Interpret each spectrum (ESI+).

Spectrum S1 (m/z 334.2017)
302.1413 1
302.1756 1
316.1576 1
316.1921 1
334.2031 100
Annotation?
Likely formula C19H27NO4 ([M+H]+, ion C19H28NO4+). RT 47 s.

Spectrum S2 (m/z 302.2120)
214.1595 1 C15H20N+ (C4H8O2 lost)
229.1831 6 C16H23N+•
230.1865 1
302.2119 100 precursor
Which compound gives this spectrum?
Best ion formula, uncertain: C19H28NO2+. RT 48 s.

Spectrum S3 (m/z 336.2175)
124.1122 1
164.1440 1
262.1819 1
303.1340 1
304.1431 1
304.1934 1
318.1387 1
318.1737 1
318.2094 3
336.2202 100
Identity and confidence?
Fragments with one fitting formula: 164.1440 C11H18N+, 124.1122 C8H14N+. Formula: undetermined. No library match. RT 48 s.

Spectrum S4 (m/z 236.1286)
88.0753 4 C4H10NO+ (C9H8O2 lost)
100.0756 2 C5H10NO+ (C8H8O2 lost)
105.0696 2 C8H9+ (C5H9NO3 lost)
121.0761 3
132.1022 4 C6H14NO2+ (C7H4O lost)
146.0814 6 C6H12NO3+ (C7H6 lost)
176.1067 2 C11H14NO+ (C2H4O2 lost)
190.0856 2 C11H12NO2+ (C2H6O lost)
192.1218 2
208.0961 2 C11H14NO3+ (C2H4 lost)
218.0808 4
218.1169 5 C13H16NO2+ (H2O lost)
218.1546 3
236.1281 100 precursor
What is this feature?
Best ion formula, uncertain: C13H18NO3+. RT 69 s.

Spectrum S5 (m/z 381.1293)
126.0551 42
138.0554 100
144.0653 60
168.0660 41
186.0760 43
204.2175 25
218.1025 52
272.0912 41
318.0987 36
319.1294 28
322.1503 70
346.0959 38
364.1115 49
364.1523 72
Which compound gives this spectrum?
Fragments with one fitting formula: 168.0660 C8H10NO3+, 144.0653 C6H10NO3+, 138.0554 C7H8NO2+, 126.0551 C6H8NO2+. Formula: undetermined. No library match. RT 73 s.

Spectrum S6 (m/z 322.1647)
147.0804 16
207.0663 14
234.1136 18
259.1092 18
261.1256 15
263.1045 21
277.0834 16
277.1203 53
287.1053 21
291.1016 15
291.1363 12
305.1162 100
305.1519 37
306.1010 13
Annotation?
Best ion formula, uncertain: C17H24NO5+. The call may need more than this one scan. Some main peaks are unassigned, so the spectrum may be mixed. RT 73 s.

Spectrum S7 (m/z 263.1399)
144.0665 14 C6H10NO3+ (C8H9N lost)
152.8415 12
190.0870 28 C11H12NO2+ (C3H7NO lost)
200.1076 13 C13H14NO+ (CH5NO2 lost)
202.1230 15 C13H16NO+ (CH3NO2 lost)
204.0662 13 C11H10NO3+ (C3H9N lost)
204.1023 22 C12H14NO2+ (C2H5NO lost)
218.0815 20 C12H12NO3+ (C2H7N lost)
218.1181 30 C13H16NO2+ (CH3NO lost)
220.1341 15 C13H18NO2+ (HNCO lost)
236.0924 16
246.0770 28
246.1123 100 C14H16NO3+ (NH3 lost)
246.1512 19
Identity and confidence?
Best ion formula, uncertain: C14H19N2O3+. This scan alone may not settle the call. RT 83 s.

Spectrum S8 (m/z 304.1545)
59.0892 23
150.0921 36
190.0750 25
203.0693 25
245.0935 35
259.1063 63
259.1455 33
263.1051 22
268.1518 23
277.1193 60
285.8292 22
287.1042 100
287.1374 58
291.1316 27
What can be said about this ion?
Best ion formula, uncertain: C17H22NO4+. Some main peaks are unassigned, so the spectrum may be mixed. RT 107 s.

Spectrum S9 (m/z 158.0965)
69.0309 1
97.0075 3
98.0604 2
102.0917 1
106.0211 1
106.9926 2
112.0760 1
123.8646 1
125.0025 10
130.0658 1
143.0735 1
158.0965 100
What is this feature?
Best ion formula, uncertain: C11H12N+. The call may need more than this one scan. RT 110 s.

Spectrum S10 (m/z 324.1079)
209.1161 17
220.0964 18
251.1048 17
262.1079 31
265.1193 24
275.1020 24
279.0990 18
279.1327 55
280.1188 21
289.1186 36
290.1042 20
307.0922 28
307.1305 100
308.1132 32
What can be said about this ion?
Precursor loses CO2 to 280.1188. Formula: undetermined. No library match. RT 121 s.

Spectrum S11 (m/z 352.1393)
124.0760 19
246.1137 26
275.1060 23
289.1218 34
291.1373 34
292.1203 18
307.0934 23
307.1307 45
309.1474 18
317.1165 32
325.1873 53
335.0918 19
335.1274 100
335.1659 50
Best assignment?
Best ion formula, uncertain: C17H22NO7+. The call may need more than this one scan. Some main peaks are unassigned, so the spectrum may be mixed. RT 137 s.

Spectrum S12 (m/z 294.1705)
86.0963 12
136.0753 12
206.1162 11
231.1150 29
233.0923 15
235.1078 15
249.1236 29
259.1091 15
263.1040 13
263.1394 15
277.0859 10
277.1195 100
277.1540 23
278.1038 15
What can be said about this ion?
Reads as metal adduct ion. This scan alone may not settle the call. RT 153 s.

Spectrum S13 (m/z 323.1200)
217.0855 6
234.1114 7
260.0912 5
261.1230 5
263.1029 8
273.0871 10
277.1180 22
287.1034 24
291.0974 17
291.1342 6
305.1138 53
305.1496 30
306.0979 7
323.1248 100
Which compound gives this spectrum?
Formula: undetermined. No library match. RT 177 s.

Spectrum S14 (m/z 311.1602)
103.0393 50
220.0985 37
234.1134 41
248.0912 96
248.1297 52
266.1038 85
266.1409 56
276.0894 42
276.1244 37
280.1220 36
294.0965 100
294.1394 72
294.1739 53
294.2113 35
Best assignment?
Best ion formula, uncertain: C15H23N2O5+. This ion alone may not settle the call. RT 182 s.

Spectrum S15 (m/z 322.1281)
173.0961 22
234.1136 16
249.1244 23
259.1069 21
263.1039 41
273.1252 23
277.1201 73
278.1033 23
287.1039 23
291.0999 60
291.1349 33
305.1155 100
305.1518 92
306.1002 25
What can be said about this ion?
Formula: undetermined. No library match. RT 188 s.

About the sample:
Source given for the study: environmental samples
Instrument: Q Exactive
Preparation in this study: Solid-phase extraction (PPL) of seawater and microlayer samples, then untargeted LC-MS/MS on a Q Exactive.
Run details: extract: solid-phase extraction (PPL); setting: seaspray mesocosm; material: total organic matter
Project: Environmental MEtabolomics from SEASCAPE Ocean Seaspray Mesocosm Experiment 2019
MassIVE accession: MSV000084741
